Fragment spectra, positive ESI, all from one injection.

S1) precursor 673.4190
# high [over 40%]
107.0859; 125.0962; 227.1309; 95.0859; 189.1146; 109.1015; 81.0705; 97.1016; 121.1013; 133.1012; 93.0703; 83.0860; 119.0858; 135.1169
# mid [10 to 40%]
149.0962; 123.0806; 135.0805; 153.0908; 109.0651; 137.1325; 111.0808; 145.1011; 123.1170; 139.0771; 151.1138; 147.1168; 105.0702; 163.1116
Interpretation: Best ion formula, uncertain: C31H62NO14+. What was isolated is the M+1 isotope of that ion. tR 308 s.

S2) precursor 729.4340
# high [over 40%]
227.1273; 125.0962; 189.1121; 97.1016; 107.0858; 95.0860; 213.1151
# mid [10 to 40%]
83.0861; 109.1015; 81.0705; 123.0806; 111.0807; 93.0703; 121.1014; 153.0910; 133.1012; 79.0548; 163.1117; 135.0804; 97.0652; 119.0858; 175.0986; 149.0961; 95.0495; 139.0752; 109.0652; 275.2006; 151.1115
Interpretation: Fragments with one fitting formula: 163.1117 C11H15O+, 151.1115 C10H15O+, 119.0858 C9H11+, 111.0807 C7H11O+, 109.1015 C8H13+, 109.0652 C7H9O+, 107.0858 C8H11+, 97.1016 C7H13+, 97.0652 C6H9O+, 95.0860 C7H11+, 95.0495 C6H7O+, 93.0703 C7H9+, 83.0861 C6H11+, 79.0548 C6H7+. Candidate ion formulas, none certain: C45H61O8+ 0.10. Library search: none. tR 308 s.

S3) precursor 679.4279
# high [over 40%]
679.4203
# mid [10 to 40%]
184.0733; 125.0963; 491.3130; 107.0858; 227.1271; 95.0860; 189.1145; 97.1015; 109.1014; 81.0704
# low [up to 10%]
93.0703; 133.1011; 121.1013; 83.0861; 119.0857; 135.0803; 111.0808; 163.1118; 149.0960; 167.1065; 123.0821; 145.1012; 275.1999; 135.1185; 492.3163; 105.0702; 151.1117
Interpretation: Fragments with one fitting formula: 163.1118 C11H15O+, 151.1117 C10H15O+, 145.1012 C11H13+, 119.0857 C9H11+, 111.0808 C7H11O+, 109.1014 C8H13+, 107.0858 C8H11+, 105.0702 C8H9+, 97.1015 C7H13+, 95.0860 C7H11+, 93.0703 C7H9+, 81.0704 C6H9+. No formula scored well. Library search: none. tR 308 s.

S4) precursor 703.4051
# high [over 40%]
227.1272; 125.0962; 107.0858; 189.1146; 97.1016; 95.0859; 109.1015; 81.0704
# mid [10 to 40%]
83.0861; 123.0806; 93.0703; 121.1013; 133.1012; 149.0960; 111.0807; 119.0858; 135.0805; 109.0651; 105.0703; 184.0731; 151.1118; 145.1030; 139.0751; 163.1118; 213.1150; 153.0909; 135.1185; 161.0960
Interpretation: Candidate ion formulas, none certain: C39H59O11+ 0.81. If right, neutral C39H58O11, [M+H]+. Under C39H59O11+: peaks explained: 227.1272 C12H19O4+, 163.1118 C11H15O+, 161.0960 C11H13O+, 151.1118 C10H15O+, 139.0751 C8H11O2+, 119.0858 C9H11+, 111.0807 C7H11O+, 109.1015 C8H13+, 109.0651 C7H9O+, 107.0858 C8H11+, 105.0703 C8H9+, 97.1016 C7H13+, 95.0859 C7H11+, 93.0703 C7H9+, 83.0861 C6H11+, 81.0704 C6H9+. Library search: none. tR 309 s.

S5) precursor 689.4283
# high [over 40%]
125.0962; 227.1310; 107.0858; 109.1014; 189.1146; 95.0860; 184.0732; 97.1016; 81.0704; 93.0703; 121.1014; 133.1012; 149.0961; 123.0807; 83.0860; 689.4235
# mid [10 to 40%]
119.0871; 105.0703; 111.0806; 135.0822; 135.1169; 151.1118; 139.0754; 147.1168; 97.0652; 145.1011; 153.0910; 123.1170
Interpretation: Fragments with one fitting formula: 151.1118 C10H15O+, 147.1168 C11H15+, 145.1011 C11H13+, 139.0754 C8H11O2+, 135.1169 C10H15+, 123.1170 C9H15+, 111.0806 C7H11O+, 109.1014 C8H13+, 107.0858 C8H11+, 105.0703 C8H9+, 97.1016 C7H13+, 97.0652 C6H9O+, 95.0860 C7H11+, 93.0703 C7H9+, 83.0860 C6H11+, 81.0704 C6H9+. No formula scored well. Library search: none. tR 309 s.

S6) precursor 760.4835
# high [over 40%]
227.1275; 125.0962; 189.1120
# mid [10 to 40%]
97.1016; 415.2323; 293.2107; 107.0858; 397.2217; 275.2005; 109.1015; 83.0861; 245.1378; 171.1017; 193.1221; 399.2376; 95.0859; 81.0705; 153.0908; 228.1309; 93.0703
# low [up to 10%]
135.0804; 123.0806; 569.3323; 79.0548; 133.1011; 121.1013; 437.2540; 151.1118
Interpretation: C39H70NO13+; most likely C39H66O13 as [M+NH4]+. No structure assigned. tR 309 s.
Peak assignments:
79.0548 C6H7+
81.0705 C6H9+
83.0861 C6H11+
93.0703 C7H9+
95.0859 C7H11+
97.1016 C7H13+
107.0858 C8H11+
109.1015 C8H13+
151.1118 C10H15O+
171.1017 C9H15O3+
189.1120 C9H17O4+
193.1221 C12H17O2+
227.1275 C12H19O4+
245.1378 C12H21O5+
275.2005 C18H27O2+
293.2107 C18H29O3+
397.2217 C21H33O7+
399.2376 C21H35O7+
415.2323 C21H35O8+
437.2540 C24H37O7+
569.3323 C30H49O10+

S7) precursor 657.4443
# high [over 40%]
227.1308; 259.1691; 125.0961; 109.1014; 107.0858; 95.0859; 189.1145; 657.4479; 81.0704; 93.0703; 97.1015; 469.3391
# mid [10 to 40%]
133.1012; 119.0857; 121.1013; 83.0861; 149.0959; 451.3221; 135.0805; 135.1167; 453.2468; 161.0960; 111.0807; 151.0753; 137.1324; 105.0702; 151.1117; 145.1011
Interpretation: Fragments with one fitting formula: 151.1117 C10H15O+, 145.1011 C11H13+, 137.1324 C10H17+, 135.1167 C10H15+, 119.0857 C9H11+, 111.0807 C7H11O+, 109.1014 C8H13+, 107.0858 C8H11+, 105.0702 C8H9+, 97.1015 C7H13+, 95.0859 C7H11+, 93.0703 C7H9+, 83.0861 C6H11+, 81.0704 C6H9+. No formula scored well. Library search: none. tR 309 s.

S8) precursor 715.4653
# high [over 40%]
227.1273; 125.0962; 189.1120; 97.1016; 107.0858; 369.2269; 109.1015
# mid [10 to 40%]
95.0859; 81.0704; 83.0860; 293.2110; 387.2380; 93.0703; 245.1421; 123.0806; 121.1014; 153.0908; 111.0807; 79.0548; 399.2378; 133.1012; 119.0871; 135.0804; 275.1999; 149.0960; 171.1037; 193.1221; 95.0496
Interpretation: Fragments with one fitting formula: 111.0807 C7H11O+, 109.1015 C8H13+, 107.0858 C8H11+, 97.1016 C7H13+, 95.0859 C7H11+, 95.0496 C6H7O+, 93.0703 C7H9+, 83.0860 C6H11+, 81.0704 C6H9+. Candidate ion formulas, none certain: C37H68N2O9P+ 0.15. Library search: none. tR 309 s.

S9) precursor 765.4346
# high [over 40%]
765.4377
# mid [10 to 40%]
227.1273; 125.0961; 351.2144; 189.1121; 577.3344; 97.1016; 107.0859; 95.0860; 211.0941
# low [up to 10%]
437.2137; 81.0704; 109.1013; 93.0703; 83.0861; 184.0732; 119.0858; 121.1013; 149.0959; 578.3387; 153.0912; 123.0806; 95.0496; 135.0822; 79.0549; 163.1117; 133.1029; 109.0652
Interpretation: Fragments with one fitting formula: 163.1117 C11H15O+, 119.0858 C9H11+, 109.1013 C8H13+, 109.0652 C7H9O+, 107.0859 C8H11+, 97.1016 C7H13+, 95.0860 C7H11+, 95.0496 C6H7O+, 93.0703 C7H9+, 83.0861 C6H11+, 81.0704 C6H9+. No formula scored well. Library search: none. tR 310 s.

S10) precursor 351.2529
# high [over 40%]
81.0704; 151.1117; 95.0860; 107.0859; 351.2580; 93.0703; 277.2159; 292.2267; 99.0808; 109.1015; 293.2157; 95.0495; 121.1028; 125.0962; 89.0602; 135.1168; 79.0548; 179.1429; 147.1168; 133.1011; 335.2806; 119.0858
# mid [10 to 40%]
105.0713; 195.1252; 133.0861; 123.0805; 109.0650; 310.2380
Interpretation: Fragments with one fitting formula: 151.1117 C10H15O+, 147.1168 C11H15+, 135.1168 C10H15+, 119.0858 C9H11+, 109.1015 C8H13+, 109.0650 C7H9O+, 107.0859 C8H11+, 99.0808 C6H11O+, 95.0860 C7H11+, 95.0495 C6H7O+, 93.0703 C7H9+, 89.0602 C4H9O2+, 81.0704 C6H9+. Commonly read as 89.0602 (polyethylene glycol unit), though other structures fit. No formula scored well. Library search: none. tR 310 s.

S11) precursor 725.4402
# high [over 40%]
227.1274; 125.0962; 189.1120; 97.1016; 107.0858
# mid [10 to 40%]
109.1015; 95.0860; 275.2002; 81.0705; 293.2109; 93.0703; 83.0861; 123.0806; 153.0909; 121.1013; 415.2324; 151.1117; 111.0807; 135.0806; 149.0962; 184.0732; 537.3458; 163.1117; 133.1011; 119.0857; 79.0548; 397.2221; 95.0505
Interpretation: Candidate ion formulas, none certain: C46H61O7+ 0.53. If right, neutral C46H60O7, [M+H]+. Under C46H61O7+: fragments: 397.2221 C21H33O7+, 293.2109 C18H29O3+, 275.2002 C18H27O2+, 227.1274 C12H19O4+, 189.1120 C9H17O4+, 163.1117 C11H15O+, 151.1117 C10H15O+, 119.0857 C9H11+, 111.0807 C7H11O+, 109.1015 C8H13+, 107.0858 C8H11+, 97.1016 C7H13+, 95.0860 C7H11+, 93.0703 C7H9+, 83.0861 C6H11+, 81.0705 C6H9+, 79.0548 C6H7+. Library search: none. tR 310 s.

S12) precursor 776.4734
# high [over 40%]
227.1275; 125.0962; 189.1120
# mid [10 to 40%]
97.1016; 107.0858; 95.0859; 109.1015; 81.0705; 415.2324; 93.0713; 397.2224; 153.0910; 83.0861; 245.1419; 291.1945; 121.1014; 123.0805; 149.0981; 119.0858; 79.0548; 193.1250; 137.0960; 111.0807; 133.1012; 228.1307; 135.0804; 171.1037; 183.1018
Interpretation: Fragments with one fitting formula: 137.0960 C9H13O+, 119.0858 C9H11+, 111.0807 C7H11O+, 109.1015 C8H13+, 107.0858 C8H11+, 97.1016 C7H13+, 95.0859 C7H11+, 79.0548 C6H7+. No formula scored well. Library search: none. tR 310 s.

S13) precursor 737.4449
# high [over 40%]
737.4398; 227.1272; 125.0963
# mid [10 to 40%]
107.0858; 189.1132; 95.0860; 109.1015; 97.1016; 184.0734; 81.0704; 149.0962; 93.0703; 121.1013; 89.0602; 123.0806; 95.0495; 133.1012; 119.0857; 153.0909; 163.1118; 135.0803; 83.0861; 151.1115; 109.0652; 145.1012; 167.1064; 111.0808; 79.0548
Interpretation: Fragments with one fitting formula: 163.1118 C11H15O+, 151.1115 C10H15O+, 145.1012 C11H13+, 119.0857 C9H11+, 111.0808 C7H11O+, 109.1015 C8H13+, 109.0652 C7H9O+, 107.0858 C8H11+, 97.1016 C7H13+, 95.0860 C7H11+, 95.0495 C6H7O+, 93.0703 C7H9+, 89.0602 C4H9O2+, 81.0704 C6H9+. Commonly read as 89.0602 (polyethylene glycol unit), though other structures fit. Candidate ion formulas, none certain: C40H65O12+ 0.34. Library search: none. tR 310 s.

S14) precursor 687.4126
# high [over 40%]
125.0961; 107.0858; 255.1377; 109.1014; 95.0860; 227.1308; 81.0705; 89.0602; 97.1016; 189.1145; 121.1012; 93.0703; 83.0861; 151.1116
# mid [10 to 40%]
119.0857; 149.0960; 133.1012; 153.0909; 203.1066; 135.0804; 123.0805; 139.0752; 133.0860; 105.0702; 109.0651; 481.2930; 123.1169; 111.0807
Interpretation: Fragments with one fitting formula: 151.1116 C10H15O+, 123.1169 C9H15+, 119.0857 C9H11+, 111.0807 C7H11O+, 109.1014 C8H13+, 109.0651 C7H9O+, 107.0858 C8H11+, 105.0702 C8H9+, 97.1016 C7H13+, 95.0860 C7H11+, 93.0703 C7H9+, 89.0602 C4H9O2+, 83.0861 C6H11+. Commonly read as 89.0602 (polyethylene glycol unit), though other structures fit. No formula scored well. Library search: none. tR 311 s.

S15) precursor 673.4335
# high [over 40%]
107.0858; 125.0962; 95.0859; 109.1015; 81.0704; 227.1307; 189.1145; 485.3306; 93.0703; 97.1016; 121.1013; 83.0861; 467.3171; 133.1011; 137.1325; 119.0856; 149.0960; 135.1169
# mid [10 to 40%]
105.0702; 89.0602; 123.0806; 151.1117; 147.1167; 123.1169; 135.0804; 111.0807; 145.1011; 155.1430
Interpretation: Fragments with one fitting formula: 155.1430 C10H19O+, 151.1117 C10H15O+, 147.1167 C11H15+, 145.1011 C11H13+, 137.1325 C10H17+, 135.1169 C10H15+, 123.1169 C9H15+, 119.0856 C9H11+, 111.0807 C7H11O+, 109.1015 C8H13+, 107.0858 C8H11+, 105.0702 C8H9+, 97.1016 C7H13+, 95.0859 C7H11+, 93.0703 C7H9+, 89.0602 C4H9O2+, 83.0861 C6H11+, 81.0704 C6H9+. Commonly read as 89.0602 (polyethylene glycol unit), though other structures fit. No formula scored well. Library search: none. tR 311 s.

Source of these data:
Listed for the study as a whole: Homo sapiens, environmental samples
Mass spectrometer: Orbitrap (Q-Exactive)
Study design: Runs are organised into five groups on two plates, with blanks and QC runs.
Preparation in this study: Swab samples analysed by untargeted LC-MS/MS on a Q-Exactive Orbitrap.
Material: swab
